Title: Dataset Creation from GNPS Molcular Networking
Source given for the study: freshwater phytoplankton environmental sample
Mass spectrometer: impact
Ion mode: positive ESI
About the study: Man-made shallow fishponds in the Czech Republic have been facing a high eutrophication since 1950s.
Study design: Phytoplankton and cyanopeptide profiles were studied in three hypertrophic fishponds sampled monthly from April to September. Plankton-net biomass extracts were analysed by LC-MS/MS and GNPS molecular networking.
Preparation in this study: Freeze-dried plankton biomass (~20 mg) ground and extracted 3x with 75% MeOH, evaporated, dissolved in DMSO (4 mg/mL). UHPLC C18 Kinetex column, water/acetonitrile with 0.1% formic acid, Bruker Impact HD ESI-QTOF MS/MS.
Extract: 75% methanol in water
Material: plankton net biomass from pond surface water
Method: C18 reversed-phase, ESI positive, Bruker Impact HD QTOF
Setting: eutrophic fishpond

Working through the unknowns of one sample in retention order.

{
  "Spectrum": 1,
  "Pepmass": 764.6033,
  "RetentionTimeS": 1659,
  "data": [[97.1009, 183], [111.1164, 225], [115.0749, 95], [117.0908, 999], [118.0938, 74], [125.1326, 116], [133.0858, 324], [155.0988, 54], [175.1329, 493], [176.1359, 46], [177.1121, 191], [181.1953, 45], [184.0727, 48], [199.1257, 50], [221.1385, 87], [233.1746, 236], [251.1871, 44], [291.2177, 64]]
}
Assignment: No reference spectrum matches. No confident formula. Fragments with one fitting formula: 125.1326 C9H17+, 111.1164 C8H15+, 97.1009 C7H13+.

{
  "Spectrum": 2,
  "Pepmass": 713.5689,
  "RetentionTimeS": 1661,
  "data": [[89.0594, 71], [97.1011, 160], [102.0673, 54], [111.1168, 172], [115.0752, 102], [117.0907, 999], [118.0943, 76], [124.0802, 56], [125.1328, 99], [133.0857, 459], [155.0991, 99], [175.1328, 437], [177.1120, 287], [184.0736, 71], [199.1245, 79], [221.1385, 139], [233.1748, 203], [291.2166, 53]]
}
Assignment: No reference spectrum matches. No confident formula. Fragments with one fitting formula: 125.1328 C9H17+, 111.1168 C8H15+, 97.1011 C7H13+, 89.0594 C4H9O2+.

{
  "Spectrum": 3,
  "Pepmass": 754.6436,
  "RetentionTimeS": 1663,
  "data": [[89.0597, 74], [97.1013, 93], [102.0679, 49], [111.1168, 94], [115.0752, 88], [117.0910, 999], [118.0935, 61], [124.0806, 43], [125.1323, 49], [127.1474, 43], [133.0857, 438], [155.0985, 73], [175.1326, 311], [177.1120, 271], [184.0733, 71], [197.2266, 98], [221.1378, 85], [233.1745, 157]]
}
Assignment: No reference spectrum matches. Formula candidates: C48H84NO5+ (score 0.11, explains 87%). Fragments with one fitting formula: 111.1168 C8H15+, 97.1013 C7H13+, 89.0597 C4H9O2+.

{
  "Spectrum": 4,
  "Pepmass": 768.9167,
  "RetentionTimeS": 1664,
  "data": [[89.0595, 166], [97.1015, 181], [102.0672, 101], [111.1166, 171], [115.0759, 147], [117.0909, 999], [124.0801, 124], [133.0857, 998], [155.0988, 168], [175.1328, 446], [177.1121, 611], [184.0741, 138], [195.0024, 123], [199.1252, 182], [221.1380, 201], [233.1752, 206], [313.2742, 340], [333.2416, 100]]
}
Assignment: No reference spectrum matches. No confident formula. Fragments with one fitting formula: 115.0759 C6H11O2+, 111.1166 C8H15+, 97.1015 C7H13+, 89.0595 C4H9O2+. Possible markers: 89.0595 (polyethylene glycol unit).

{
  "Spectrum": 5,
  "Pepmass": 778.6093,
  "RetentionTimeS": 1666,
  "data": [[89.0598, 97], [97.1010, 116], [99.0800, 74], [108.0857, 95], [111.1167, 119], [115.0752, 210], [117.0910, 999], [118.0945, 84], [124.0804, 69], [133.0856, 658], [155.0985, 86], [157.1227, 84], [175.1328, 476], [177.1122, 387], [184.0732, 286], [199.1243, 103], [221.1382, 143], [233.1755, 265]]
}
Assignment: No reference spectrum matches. No confident formula. Fragments with one fitting formula: 157.1227 C9H17O2+, 111.1167 C8H15+, 97.1010 C7H13+, 89.0598 C4H9O2+.

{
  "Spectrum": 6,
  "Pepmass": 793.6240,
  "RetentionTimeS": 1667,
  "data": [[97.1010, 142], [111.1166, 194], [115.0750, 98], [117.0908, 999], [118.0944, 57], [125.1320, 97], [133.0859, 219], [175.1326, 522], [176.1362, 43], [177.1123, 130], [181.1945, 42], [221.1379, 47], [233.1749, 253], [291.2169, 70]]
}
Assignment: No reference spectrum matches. No confident formula. Fragments with one fitting formula: 125.1320 C9H17+, 111.1166 C8H15+, 97.1010 C7H13+.

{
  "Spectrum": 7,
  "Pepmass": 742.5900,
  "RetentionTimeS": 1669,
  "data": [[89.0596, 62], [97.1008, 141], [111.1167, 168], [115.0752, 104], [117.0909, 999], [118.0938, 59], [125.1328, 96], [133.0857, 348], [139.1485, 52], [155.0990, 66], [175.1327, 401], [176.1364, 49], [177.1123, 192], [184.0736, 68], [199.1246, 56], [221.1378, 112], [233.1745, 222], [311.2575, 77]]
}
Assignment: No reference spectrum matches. Formula candidates: C42H80NO9+ (score 0.59, explains 87%). The first would be C42H79NO9 as [M+H]+. If C42H80NO9+: assigned ions: 311.2575 C19H35O3+, 233.1745 C12H25O4+, 175.1327 C9H19O3+, 139.1485 C10H19+, 125.1328 C9H17+, 117.0909 C6H13O2+, 115.0752 C6H11O2+, 111.1167 C8H15+, 97.1008 C7H13+.

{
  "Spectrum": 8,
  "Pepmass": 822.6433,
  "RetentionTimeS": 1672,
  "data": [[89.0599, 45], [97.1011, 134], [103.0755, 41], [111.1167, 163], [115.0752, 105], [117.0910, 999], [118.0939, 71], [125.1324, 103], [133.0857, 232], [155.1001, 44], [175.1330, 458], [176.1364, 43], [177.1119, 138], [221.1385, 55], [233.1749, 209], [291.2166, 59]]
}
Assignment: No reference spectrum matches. No confident formula. Fragments with one fitting formula: 125.1324 C9H17+, 111.1167 C8H15+, 97.1011 C7H13+.

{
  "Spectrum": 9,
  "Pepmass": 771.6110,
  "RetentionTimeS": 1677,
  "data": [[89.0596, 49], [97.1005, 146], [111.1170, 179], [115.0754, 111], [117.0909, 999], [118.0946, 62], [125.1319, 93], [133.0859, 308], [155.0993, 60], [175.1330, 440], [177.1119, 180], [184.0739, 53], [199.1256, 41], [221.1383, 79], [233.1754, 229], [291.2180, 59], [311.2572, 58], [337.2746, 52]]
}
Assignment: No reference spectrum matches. No confident formula. Fragments with one fitting formula: 125.1319 C9H17+, 111.1170 C8H15+, 97.1005 C7H13+.

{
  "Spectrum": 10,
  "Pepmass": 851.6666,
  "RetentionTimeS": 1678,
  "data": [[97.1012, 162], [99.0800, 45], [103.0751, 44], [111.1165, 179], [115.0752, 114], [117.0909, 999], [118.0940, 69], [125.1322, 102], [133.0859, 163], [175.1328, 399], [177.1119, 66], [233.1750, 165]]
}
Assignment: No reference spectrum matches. No confident formula. Fragments with one fitting formula: 125.1322 C9H17+, 111.1165 C8H15+, 97.1012 C7H13+.

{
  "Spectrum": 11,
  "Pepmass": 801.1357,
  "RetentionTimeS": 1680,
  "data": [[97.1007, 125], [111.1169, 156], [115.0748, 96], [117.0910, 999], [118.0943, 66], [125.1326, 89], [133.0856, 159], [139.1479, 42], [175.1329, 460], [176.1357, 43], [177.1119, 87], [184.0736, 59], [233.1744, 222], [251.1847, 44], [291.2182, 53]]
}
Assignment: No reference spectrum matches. No confident formula. Fragments with one fitting formula: 125.1326 C9H17+, 111.1169 C8H15+, 97.1007 C7H13+.

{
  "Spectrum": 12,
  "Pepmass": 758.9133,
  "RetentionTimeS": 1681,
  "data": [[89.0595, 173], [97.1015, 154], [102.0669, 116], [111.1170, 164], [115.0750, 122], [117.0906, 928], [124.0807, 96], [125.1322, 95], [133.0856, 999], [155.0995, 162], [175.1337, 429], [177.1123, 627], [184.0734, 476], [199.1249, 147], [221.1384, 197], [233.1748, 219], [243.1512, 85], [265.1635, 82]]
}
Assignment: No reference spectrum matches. No confident formula. Fragments with one fitting formula: 125.1322 C9H17+, 111.1170 C8H15+, 97.1015 C7H13+, 89.0595 C4H9O2+. Possible markers: 89.0595 (polyethylene glycol unit).

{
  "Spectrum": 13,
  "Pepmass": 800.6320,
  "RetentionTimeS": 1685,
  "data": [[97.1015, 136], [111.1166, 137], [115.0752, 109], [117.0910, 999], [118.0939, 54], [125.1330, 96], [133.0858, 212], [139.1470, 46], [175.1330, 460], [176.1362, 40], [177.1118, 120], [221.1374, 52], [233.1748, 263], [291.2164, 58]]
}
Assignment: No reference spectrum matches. No confident formula. Fragments with one fitting formula: 125.1330 C9H17+, 111.1166 C8H15+, 97.1015 C7H13+.

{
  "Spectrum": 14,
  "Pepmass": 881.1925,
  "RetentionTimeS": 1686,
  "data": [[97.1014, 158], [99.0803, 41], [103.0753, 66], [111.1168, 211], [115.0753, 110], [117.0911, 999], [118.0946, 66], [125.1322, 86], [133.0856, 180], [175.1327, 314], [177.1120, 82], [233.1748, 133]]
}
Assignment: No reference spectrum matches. No confident formula. Fragments with one fitting formula: 125.1322 C9H17+, 111.1168 C8H15+, 97.1014 C7H13+.

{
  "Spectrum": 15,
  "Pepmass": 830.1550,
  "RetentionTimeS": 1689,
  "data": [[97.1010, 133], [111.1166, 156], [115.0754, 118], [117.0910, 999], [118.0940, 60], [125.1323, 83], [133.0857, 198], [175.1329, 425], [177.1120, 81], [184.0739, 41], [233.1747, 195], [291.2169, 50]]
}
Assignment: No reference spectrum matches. No confident formula. Fragments with one fitting formula: 125.1323 C9H17+, 111.1166 C8H15+, 97.1010 C7H13+.

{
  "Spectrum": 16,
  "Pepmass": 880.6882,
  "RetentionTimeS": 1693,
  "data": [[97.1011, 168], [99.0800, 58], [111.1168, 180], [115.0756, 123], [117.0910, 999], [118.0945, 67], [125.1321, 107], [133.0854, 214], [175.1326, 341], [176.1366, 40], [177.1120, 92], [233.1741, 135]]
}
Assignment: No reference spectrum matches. No confident formula. Fragments with one fitting formula: 125.1321 C9H17+, 111.1168 C8H15+, 97.1011 C7H13+.

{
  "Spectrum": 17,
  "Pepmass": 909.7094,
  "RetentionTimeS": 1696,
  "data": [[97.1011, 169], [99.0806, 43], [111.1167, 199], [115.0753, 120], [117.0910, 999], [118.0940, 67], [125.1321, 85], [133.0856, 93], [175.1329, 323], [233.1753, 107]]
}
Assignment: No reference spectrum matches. No confident formula. Fragments with one fitting formula: 125.1321 C9H17+, 111.1167 C8H15+, 97.1011 C7H13+.

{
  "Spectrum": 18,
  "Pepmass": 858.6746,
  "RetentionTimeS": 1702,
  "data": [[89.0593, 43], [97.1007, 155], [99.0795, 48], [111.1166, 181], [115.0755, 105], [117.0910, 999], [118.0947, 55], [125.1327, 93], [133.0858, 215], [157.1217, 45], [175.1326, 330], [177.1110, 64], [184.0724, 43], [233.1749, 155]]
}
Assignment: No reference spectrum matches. No confident formula. Fragments with one fitting formula: 125.1327 C9H17+, 111.1166 C8H15+, 97.1007 C7H13+.

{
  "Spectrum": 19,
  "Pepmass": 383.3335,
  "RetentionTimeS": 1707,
  "data": [[95.0861, 83, "C7H11+"], [109.1012, 51, "C8H13+"], [111.1180, 31], [121.1005, 40, "C9H13+"], [135.1175, 89, "C10H15+"], [149.0963, 45, "C10H13O+"], [149.1321, 48, "C11H17+"], [161.0962, 76, "C11H13O+"], [163.1113, 44, "C11H15O+"], [163.1474, 88, "C12H19+"], [175.1112, 75, "C12H15O+"], [177.1636, 35, "C13H21+"], [247.2418, 245, "C18H31+"], [248.2462, 44], [322.2503, 131], [340.2595, 259], [383.3315, 999, "precursor"]]
}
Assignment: Ion C27H43O+, likely [M+H]+ of C27H42O; structure open. (p = 0.84).
Chance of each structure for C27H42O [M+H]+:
- Cholest-4,6-Dien-3-One, CC(C)CCCC(C)C1CCC2C3C=CC4=CC(=O)CCC4(C)C3CCC12C 13%
- CC(C)CCCC(C)C1CCC2C3=CC=C4CC(=O)CCC4(C)C3CCC21C 9%
- C=C1CCC(=O)CC1=CC=C1CCCC2(C)C1CCC2C(C)CCCC(C)C 4%
- none of these 74%

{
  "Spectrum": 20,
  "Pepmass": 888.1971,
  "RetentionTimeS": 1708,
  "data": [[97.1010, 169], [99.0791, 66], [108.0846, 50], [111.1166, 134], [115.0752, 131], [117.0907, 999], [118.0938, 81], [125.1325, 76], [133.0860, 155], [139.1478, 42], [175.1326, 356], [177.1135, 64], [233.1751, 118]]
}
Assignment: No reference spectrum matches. No confident formula. Fragments with one fitting formula: 125.1325 C9H17+, 111.1166 C8H15+, 97.1010 C7H13+.

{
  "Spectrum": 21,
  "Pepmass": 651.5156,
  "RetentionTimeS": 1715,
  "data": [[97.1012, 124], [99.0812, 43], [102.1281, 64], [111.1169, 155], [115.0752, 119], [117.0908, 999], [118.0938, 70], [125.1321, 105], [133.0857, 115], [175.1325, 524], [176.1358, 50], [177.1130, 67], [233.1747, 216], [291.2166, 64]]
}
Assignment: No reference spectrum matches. No confident formula. Fragments with one fitting formula: 125.1321 C9H17+, 111.1169 C8H15+, 102.1281 C6H16N+, 97.1012 C7H13+.

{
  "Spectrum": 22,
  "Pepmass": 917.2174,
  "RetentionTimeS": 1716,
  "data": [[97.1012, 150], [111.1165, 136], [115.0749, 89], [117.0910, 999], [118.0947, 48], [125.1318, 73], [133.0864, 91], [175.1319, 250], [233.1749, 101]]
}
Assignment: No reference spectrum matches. No confident formula. Fragments with one fitting formula: 125.1318 C9H17+, 111.1165 C8H15+, 97.1012 C7H13+.

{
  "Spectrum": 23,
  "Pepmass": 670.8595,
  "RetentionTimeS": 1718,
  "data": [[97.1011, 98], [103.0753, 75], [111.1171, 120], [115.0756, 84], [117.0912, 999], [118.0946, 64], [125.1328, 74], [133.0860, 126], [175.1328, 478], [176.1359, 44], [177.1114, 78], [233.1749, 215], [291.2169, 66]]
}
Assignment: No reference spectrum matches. No confident formula. Fragments with one fitting formula: 125.1328 C9H17+, 115.0756 C6H11O2+, 111.1171 C8H15+, 97.1011 C7H13+.

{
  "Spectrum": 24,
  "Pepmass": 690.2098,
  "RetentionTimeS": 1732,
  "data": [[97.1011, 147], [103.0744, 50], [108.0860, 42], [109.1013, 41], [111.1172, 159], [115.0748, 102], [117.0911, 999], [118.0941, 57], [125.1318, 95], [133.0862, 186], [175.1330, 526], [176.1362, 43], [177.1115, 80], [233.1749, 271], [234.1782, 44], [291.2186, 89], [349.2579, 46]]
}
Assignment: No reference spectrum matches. No confident formula. Fragments with one fitting formula: 125.1318 C9H17+, 111.1172 C8H15+, 97.1011 C7H13+.

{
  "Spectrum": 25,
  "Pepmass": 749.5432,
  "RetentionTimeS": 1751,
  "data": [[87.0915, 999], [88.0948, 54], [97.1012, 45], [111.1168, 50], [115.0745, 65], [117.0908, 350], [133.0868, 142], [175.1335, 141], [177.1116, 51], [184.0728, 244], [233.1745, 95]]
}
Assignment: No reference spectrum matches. No confident formula. Fragments with one fitting formula: 111.1168 C8H15+, 87.0915 C4H11N2+.
